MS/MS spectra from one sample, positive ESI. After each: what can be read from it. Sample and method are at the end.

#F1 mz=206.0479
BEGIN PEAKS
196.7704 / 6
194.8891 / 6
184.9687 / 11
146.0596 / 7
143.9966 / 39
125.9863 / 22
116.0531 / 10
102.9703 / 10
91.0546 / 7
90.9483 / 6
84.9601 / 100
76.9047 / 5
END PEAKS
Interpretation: Small ions: 91.0546 C7H7+. RT 2.2 min.

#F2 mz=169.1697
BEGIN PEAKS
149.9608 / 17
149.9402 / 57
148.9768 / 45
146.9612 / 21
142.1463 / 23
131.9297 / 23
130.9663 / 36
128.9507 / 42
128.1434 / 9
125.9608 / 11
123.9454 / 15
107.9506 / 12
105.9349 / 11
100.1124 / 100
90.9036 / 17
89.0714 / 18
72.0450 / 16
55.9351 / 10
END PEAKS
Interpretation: Tentative composition C10H21N2+. The call may need more than this one scan. Much of the strong signal is not assigned to this ion. RT 0.5 min.

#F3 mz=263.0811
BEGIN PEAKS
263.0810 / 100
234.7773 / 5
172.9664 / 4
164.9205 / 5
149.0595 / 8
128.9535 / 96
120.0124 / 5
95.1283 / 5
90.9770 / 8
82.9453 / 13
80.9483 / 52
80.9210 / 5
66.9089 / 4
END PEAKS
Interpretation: Likely inorganic or metal-containing ion. RT 4.5 min.

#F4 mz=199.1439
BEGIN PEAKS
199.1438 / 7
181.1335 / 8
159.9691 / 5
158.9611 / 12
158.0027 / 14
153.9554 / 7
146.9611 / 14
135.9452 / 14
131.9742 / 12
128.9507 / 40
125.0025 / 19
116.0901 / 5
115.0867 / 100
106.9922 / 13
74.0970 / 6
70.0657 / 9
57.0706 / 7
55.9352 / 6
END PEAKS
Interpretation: Tentative composition C10H19N2O2+. Much of the strong signal is not assigned to this ion. RT 2.3 min.

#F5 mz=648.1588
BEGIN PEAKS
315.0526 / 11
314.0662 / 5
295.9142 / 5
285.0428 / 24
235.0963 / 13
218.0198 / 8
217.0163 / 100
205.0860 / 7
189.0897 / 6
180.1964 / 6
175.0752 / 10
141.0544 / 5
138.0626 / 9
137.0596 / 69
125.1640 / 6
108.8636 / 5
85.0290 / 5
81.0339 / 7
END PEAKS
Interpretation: Ion C26H34NO16S+, likely [M+NH4]+ of C26H30O16S; structure open. RT 3.0 min.
Peak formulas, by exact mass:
- m/z 81.0339 C5H5O+
- m/z 85.0290 C4H5O2+
- m/z 137.0596 C8H9O2+
- m/z 141.0544 C7H9O3+
- m/z 175.0752 C11H11O2+
- m/z 205.0860 C12H13O3+
- m/z 217.0163 C8H9O5S+
- m/z 235.0963 C13H15O4+
- m/z 285.0428 C12H13O6S+
- m/z 314.0662 C16H12NO6+

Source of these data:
Organism: Homo sapiens
Instrument: Q Exactive
Material: blood plasma
Title: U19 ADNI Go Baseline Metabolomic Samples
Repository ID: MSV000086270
